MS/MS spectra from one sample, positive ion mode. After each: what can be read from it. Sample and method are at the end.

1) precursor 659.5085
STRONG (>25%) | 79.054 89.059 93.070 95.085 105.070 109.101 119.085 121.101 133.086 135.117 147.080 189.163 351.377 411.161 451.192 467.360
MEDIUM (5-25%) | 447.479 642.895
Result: Small ions: 135.117 C10H15+, 133.086 C6H13O3+, 121.101 C9H13+, 119.085 C9H11+, 109.101 C8H13+, 105.070 C8H9+, 95.085 C7H11+, 93.070 C7H9+, 89.059 C4H9O2+, 79.054 C6H7+. Commonly read as 133.086 (polyethylene glycol unit), 89.059 (polyethylene glycol unit), though other structures fit. Formula: undetermined. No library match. RT 546 s.

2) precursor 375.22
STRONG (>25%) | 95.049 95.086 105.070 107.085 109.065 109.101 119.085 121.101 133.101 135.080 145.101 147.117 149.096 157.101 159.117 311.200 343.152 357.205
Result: Small ions: 159.117 C12H15+, 157.101 C12H13+, 149.096 C10H13O+, 147.117 C11H15+, 135.080 C9H11O+, 133.101 C10H13+, 121.101 C9H13+, 119.085 C9H11+, 109.101 C8H13+, 109.065 C7H9O+, 107.085 C8H11+, 105.070 C8H9+, 95.086 C7H11+, 95.049 C6H7O+. Formula: undetermined. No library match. RT 549 s.

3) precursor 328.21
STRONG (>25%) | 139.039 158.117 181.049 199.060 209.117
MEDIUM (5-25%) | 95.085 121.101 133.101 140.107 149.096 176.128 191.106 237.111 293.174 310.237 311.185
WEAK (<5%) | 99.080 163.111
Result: Small ions: 158.117 C8H16NO2+, 149.096 C10H13O+, 140.107 C8H14NO+, 139.039 C7H7O3+, 133.101 C10H13+, 121.101 C9H13+, 95.085 C7H11+. Formula: undetermined. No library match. RT 550 s.

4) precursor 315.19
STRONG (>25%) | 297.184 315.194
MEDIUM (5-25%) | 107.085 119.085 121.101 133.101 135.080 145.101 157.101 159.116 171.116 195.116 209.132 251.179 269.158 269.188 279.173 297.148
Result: Small ions: 171.116 C13H15+, 159.116 C12H15+, 157.101 C12H13+, 135.080 C9H11O+, 133.101 C10H13+, 121.101 C9H13+, 119.085 C9H11+, 107.085 C8H11+. Formula: undetermined. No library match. RT 542 s.

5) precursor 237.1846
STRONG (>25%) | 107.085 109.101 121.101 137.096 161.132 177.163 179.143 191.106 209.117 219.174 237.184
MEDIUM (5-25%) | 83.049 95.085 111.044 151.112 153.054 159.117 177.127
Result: Small ions: 161.132 C12H17+, 151.112 C10H15O+, 137.096 C9H13O+, 121.101 C9H13+, 111.044 C6H7O2+, 109.101 C8H13+, 107.085 C8H11+, 95.085 C7H11+, 83.049 C5H7O+. Formula: undetermined. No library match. RT 550 s.

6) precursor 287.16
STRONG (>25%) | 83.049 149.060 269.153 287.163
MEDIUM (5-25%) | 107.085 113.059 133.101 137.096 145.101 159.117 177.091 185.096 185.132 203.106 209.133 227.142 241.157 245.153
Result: Small ions: 159.117 C12H15+, 137.096 C9H13O+, 133.101 C10H13+, 113.059 C6H9O2+, 107.085 C8H11+, 83.049 C5H7O+. Formula: undetermined. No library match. RT 548 s.

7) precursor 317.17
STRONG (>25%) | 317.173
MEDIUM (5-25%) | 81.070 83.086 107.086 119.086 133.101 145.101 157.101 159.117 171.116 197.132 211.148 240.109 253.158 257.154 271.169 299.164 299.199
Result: Small ions: 159.117 C12H15+, 157.101 C12H13+, 133.101 C10H13+, 119.086 C9H11+, 107.086 C8H11+, 83.086 C6H11+, 81.070 C6H9+. Formula: undetermined. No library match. RT 548 s.

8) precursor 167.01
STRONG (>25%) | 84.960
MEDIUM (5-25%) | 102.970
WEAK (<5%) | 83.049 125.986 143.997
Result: Probably not a sample metabolite as such: calcium adduct ion, CaC3H8N2O2Na+. RT 548 s.
